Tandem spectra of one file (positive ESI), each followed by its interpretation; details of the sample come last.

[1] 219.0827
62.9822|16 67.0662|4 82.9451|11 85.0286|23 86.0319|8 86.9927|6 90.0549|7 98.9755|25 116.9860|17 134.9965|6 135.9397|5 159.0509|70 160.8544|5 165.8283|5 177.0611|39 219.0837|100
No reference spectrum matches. Formula: undetermined. Observed at 0.4 min.

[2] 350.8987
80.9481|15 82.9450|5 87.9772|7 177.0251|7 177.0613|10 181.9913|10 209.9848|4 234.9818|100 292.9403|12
Likely inorganic or metal-containing ion. Observed at 0.3 min.

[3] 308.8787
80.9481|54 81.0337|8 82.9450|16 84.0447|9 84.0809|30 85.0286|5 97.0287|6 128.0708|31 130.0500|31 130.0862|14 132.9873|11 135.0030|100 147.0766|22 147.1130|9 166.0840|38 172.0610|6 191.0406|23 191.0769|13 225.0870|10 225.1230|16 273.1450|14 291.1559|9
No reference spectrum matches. Formula: undetermined. Small ions: 97.0287 C5H5O2+, 85.0286 C4H5O2+, 84.0809 C5H10N+, 84.0447 C4H6NO+, 81.0337 C5H5O+. Possible markers: 84.0809 (lysine or pipecolate immonium). Observed at 0.4 min.

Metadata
Sample origin: Homo sapiens
MS platform: Q Exactive
Run details: treatment: Rox diet; time: day 0 of diet; material: blood serum; clinical group: rheumatoid arthritis
Study: Pilot Data - Human Rheumatoid arthritis
Accession: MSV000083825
